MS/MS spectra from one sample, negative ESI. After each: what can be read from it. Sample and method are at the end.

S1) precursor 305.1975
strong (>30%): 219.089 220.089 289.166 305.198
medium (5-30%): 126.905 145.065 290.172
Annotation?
Best ion formula, uncertain: C15H29O6-. This scan alone may not settle the call. Retention time: 8.7 min.

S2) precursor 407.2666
strong (>30%): 389.254 [C20H37O7- (loss of H2O)]
medium (5-30%): 390.257 407.263 [C20H39O8- (precursor)]
weak (<5%): 152.970
Best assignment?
Best ion formula, uncertain: C20H39O8-. This scan alone may not settle the call. Retention time: 8.7 min.

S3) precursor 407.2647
strong (>30%): 389.255 [C20H37O7- (loss of H2O)] 407.268 [C20H39O8- (precursor)]
medium (5-30%): 390.257 391.245
Identity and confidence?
Best ion formula, uncertain: C20H39O8-. This scan alone may not settle the call. Retention time: 8.7 min.

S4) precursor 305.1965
strong (>30%): 219.088 [C9H15O6- (loss of C6H14)] 220.092 289.166 [C14H25O6- (loss of CH4)] 290.168 305.198 [C15H29O6- (precursor)]
medium (5-30%): 168.062 207.047 220.082
Annotation?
Best ion formula, uncertain: C15H29O6-. This scan alone may not settle the call. Retention time: 8.7 min.

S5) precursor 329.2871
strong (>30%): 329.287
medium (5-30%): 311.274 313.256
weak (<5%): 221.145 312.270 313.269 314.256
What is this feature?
Best ion formula, uncertain: C20H41OS-. This scan alone may not settle the call. Retention time: 8.8 min.

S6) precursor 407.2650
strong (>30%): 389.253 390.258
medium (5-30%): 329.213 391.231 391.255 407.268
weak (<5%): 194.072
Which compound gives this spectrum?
Best ion formula, uncertain: C20H39O8-. This scan alone may not settle the call. Retention time: 8.8 min.

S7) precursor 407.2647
strong (>30%): 389.254 [C20H37O7- (loss of H2O)]
medium (5-30%): 266.865 390.259 407.265 [C20H39O8- (precursor)]
weak (<5%): 152.970 391.255
What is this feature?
Best ion formula, uncertain: C20H39O8-. This scan alone may not settle the call. Retention time: 8.8 min.

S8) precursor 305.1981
strong (>30%): 219.088 [C9H15O6- (loss of C6H14)] 289.166 [C14H25O6- (loss of CH4)] 305.196 [C15H29O6- (precursor)]
medium (5-30%): 290.167
Annotation?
Best ion formula, uncertain: C15H29O6-. This scan alone may not settle the call. Retention time: 8.8 min.

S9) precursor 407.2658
strong (>30%): 389.255 [C20H37O7- (loss of H2O)] 390.258 407.266 [C20H39O8- (precursor)]
medium (5-30%): 152.969 [C2HO8-] 193.994 391.246
What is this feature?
Best ion formula, uncertain: C20H39O8-. This scan alone may not settle the call. Retention time: 8.8 min.

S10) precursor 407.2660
strong (>30%): 389.255 [C20H37O7- (loss of H2O)]
medium (5-30%): 152.968 [C2HO8-] 390.258 391.258 407.265 [C20H39O8- (precursor)]
What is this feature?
Best ion formula, uncertain: C20H39O8-. This scan alone may not settle the call. Retention time: 8.9 min.

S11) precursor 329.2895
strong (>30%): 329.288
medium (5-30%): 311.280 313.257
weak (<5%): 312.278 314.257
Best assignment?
Best ion formula, uncertain: C20H41OS-. This scan alone may not settle the call. Retention time: 8.9 min.

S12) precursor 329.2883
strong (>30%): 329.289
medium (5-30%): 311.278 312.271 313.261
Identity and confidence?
Best ion formula, uncertain: C20H41OS-. This scan alone may not settle the call. Retention time: 8.9 min.

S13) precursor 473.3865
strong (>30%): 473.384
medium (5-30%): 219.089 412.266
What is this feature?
Best ion formula, uncertain: C27H53O6-. Another ion of the same compound would help confirm this. Retention time: 8.9 min.

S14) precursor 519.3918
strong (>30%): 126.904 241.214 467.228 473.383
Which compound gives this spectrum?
The ion is C28H55O8-. This scan alone may not settle the call. Much of the strong signal is not assigned to this ion. Retention time: 8.9 min.

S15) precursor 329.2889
strong (>30%): 329.288 [C20H41OS- (precursor)]
medium (5-30%): 311.279 [C20H39S- (loss of H2O)] 313.258 [C19H37OS- (loss of CH4)]
weak (<5%): 236.107 296.246 312.277 314.260
What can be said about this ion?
Best ion formula, uncertain: C20H41OS-. This scan alone may not settle the call. Retention time: 8.9 min.

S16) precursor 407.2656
strong (>30%): 389.255 [C20H37O7- (loss of H2O)]
medium (5-30%): 390.258 391.256 407.265 [C20H39O8- (precursor)]
What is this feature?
Best ion formula, uncertain: C20H39O8-. This scan alone may not settle the call. Retention time: 8.9 min.

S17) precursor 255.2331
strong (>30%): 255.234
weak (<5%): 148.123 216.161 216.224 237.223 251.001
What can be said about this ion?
The ion is C16H31O2-. Retention time: 8.9 min.

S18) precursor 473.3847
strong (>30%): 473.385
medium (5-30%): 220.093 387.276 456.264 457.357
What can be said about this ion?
Best ion formula, uncertain: C27H53O6-. This scan alone may not settle the call. Retention time: 8.9 min.

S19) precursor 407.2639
strong (>30%): 389.255 [C20H37O7- (loss of H2O)] 407.265 [C20H39O8- (precursor)]
medium (5-30%): 390.258 391.233 [C19H35O8- (loss of CH4)] 391.249
Annotation?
Best ion formula, uncertain: C20H39O8-. This scan alone may not settle the call. Retention time: 9.0 min.

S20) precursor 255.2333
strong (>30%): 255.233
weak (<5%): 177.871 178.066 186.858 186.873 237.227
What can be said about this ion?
Best ion formula, uncertain: C16H31O2-. Retention time: 9.0 min.

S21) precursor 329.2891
strong (>30%): 329.288 [C20H41OS- (precursor)]
medium (5-30%): 311.279 313.257 [C19H37OS- (loss of CH4)]
weak (<5%): 312.282
What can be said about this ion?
Best ion formula, uncertain: C20H41OS-. This scan alone may not settle the call. Retention time: 9.0 min.

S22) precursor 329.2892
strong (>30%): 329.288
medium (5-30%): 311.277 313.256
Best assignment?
Best ion formula, uncertain: C20H41OS-. This scan alone may not settle the call. Retention time: 9.0 min.

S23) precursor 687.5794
strong (>30%): 540.271 607.144 641.573 [C39H77O6- (loss of CH2O2)] 642.581
What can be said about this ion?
Best ion formula, uncertain: C40H79O8-. Retention time: 9.0 min.

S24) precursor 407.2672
strong (>30%): 389.256 [C20H37O7- (loss of H2O)] 390.257 407.267 [C20H39O8- (precursor)]
medium (5-30%): 260.004 391.200 391.245
Identity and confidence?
Best ion formula, uncertain: C20H39O8-. This scan alone may not settle the call. Retention time: 9.0 min.

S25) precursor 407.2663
strong (>30%): 389.255 [C20H37O7- (loss of H2O)] 407.267 [C20H39O8- (precursor)]
medium (5-30%): 153.970 390.252 391.244
Best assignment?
The ion is C20H39O8-. This scan alone may not settle the call. Retention time: 9.1 min.

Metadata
Acquired on: Bruker timsTOF
Run type: blank
Data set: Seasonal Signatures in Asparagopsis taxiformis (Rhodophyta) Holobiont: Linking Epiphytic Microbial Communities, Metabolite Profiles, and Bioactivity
